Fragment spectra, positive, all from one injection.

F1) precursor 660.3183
70.0649 82 C4H8N+
72.0806 95 C4H10N+
84.0440 69 C4H6NO+
86.0964 79 C5H12N+
110.0716 100 C5H8N3+
129.1027 21 C6H13N2O+
130.0499 54 C5H8NO3+
133.0612 40 C4H9N2O3+
141.0661 62 C6H9N2O2+
147.0763 21 C5H11N2O3+
171.1126 17 C8H15N2O2+
176.0827 20 C9H10N3O+
221.1047 28 C12H15NO3+•
244.0943 64 C10H10N7O+
244.1301 77
249.0988 35 C11H13N4O3+
278.1259 21 C12H16N5O3+
306.1204 34 C13H16N5O4+
391.1458 31 C14H23N4O9+
391.2087 21
419.2047 84
660.3181 54 C27H46N7O12+ precursor
Ion C27H46N7O12+, likely [M+H]+ of C27H45N7O12; structure open. This scan alone may not settle the call. RT = 6.7 min.
Candidates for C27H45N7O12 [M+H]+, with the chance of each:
- 0.17 CCC(C)C(N)C(=O)NCC(=O)NC(C(=O)NC(CC(=O)O)C(=O)NC(CCC(N)=O)C(=O)NC(CCC(=O)O)C(=O)O)C(C)C (in silico)
- 0.83 something else

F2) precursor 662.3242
70.0650 36 C4H8N+
72.0806 20 C4H10N+
84.0444 14 C4H6NO+
86.0963 20 C5H12N+
110.0715 49 C5H8N3+
130.0500 13 C5H8NO3+
133.0614 10 C4H9N2O3+
141.0662 36 C6H9N2O2+
147.0765 12 C5H11N2O3+
176.0817 17 C9H10N3O+
221.1036 22 C10H13N4O2+
244.0926 27 C9H14N3O5+
244.1296 100 C10H18N3O4+
245.1329 10
249.0988 25 C11H13N4O3+
278.1254 22 C12H16N5O3+
306.1209 23
391.2098 16 C18H27N6O4+
419.2044 41
420.2070 10
660.3188 11
662.3233 47
Best ion formula, uncertain: C29H44N9O9+. RT = 6.7 min

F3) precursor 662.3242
70.0651 36 C4H8N+
72.0803 9 C4H10N+
84.0444 9 C4H6NO+
86.0962 11 C5H12N+
95.0607 8 C5H7N2+
110.0717 62 C5H8N3+
130.0498 7 C5H8NO3+
141.0663 34 C6H9N2O2+
147.0768 18 C5H11N2O3+
176.0822 19 C9H10N3O+
221.1040 23 C10H13N4O2+
244.0930 8 C9H14N3O5+
244.1298 100 C10H18N3O4+
245.1322 15
249.0990 30 C11H13N4O3+
278.1253 16 C12H16N5O3+
306.1209 18
391.2113 17 C22H31O6+
419.2052 43 C19H27N6O5+
420.2079 9
660.3210 5
662.3235 62
Best ion formula, uncertain: C29H44N9O9+. RT = 6.7 min

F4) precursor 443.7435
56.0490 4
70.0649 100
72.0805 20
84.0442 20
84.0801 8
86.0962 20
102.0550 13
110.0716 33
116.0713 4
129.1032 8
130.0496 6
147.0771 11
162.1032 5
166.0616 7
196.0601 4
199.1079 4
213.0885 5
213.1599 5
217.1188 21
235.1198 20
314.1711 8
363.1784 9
By mass alone: 147.0771 C5H11N2O3+, 130.0496 C5H8NO3+, 110.0716 C5H8N3+, 102.0550 C4H8NO2+, 86.0962 C5H12N+, 84.0442 C4H6NO+, 72.0805 C4H10N+, 70.0649 C4H8N+. Often a marker: 110.0716 (histidine immonium), 86.0962 (leucine or isoleucine immonium), 84.0442 (glutamate or glutamine fragment); isomers are possible. RT = 6.7 min

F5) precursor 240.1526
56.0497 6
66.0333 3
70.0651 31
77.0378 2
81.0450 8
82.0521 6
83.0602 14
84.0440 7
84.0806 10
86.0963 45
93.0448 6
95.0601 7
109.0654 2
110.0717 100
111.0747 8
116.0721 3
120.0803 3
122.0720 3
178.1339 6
By mass alone: 110.0717 C5H8N3+, 95.0601 C5H7N2+, 93.0448 C5H5N2+, 86.0963 C5H12N+, 84.0806 C5H10N+, 83.0602 C4H7N2+, 81.0450 C4H5N2+, 70.0651 C4H8N+, 56.0497 C3H6N+. Often a marker: 110.0717 (histidine immonium), 86.0963 (leucine or isoleucine immonium), 70.0651 (proline immonium); isomers are possible. Formula candidates: C12H22N3S+ (81% of fragment height). RT = 6.8 min

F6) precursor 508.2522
69.0698 5 C5H9+
70.0649 28 C4H8N+
72.0807 7 C4H10N+
83.0607 6 C4H7N2+
84.0446 8 C4H6NO+
86.0963 35 C5H12N+
93.0455 4
110.0716 100 C5H8N3+
111.0748 6
136.0758 11 C8H10NO+
169.1337 5 C9H17N2O+
197.1283 9 C10H17N2O2+
209.1034 5 C9H13N4O2+
213.1223 4
227.1141 37 C9H15N4O3+
228.1170 4
233.1280 4 C13H17N2O2+
261.1241 5 C14H17N2O3+
344.1841 4
391.2092 13 C18H27N6O4+ (loss of C4H7NO3)
419.2047 10 C19H27N6O5+ (loss of C3H7NO2)
508.2514 36 C22H34N7O7+ precursor
Ion C22H34N7O7+, likely [M+H]+ of C22H33N7O7; structure open. RT = 6.8 min.
Candidates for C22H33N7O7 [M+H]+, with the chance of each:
- 0.09 CCC(C)C(NC(=O)CNC(=O)C1CCC(=O)N1)C(=O)NC(Cc1cnc[nH]1)C(=O)NC(C)C(=O)O (in silico)
- 0.03 CC(C)CC(NC(=O)CNC(=O)C1CCC(=O)N1)C(=O)NC(Cc1cnc[nH]1)C(=O)NC(C)C(=O)O (in silico)
- 0.88 something else

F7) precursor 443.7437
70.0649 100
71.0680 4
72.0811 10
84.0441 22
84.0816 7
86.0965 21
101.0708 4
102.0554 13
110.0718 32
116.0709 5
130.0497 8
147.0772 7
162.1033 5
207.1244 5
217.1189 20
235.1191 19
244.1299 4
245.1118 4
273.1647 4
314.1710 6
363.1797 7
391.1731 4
By mass alone: 147.0772 C5H11N2O3+, 130.0497 C5H8NO3+, 102.0554 C4H8NO2+, 86.0965 C5H12N+, 84.0441 C4H6NO+, 72.0811 C4H10N+, 70.0649 C4H8N+. Often a marker: 86.0965 (leucine or isoleucine immonium), 84.0441 (glutamate or glutamine fragment), 70.0649 (proline immonium); isomers are possible. RT = 6.8 min

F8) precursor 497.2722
70.0648 79 C4H8N+
71.0683 3
72.0806 3
84.0801 2
86.0962 11 C5H12N+
110.0724 2
127.0865 22 C6H11N2O+
128.0914 2
129.1029 3
133.0612 5 C4H9N2O3+
136.0763 2
155.0817 34 C7H11N2O2+
156.0845 3
213.0874 7 C9H13N2O4+
230.1139 100 C9H16N3O4+
231.1176 7
240.1713 4
268.1659 3
[M+H]+ of C22H36N6O7; a weak lead is CCC(C)C(NC(=O)C1CCCN1C(=O)CN)C(=O)N1CCCC1C(=O)NC(CC(N)=O)C(=O)O or something close to it. RT = 6.8 min.
Candidates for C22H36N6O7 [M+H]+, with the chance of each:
- 0.20 CCC(C)C(NC(=O)C1CCCN1C(=O)CN)C(=O)N1CCCC1C(=O)NC(CC(N)=O)C(=O)O
- 0.06 CC(C)CC(NC(=O)C1CCCN1C(=O)CN)C(=O)N1CCCC1C(=O)NC(CC(N)=O)C(=O)O (in silico)
- 0.74 something else

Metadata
Organism: Pseudomonas aeruginosa
MS platform: timsTOF Pro
Sample: medium: LB medium; extract: methanol; material: bacterial cell pellet; method: reversed-phase C18 LC-MS, ESI positive, timsTOF Pro; strain: isolate CH4528; time: grown to OD600 about 2
Dataset: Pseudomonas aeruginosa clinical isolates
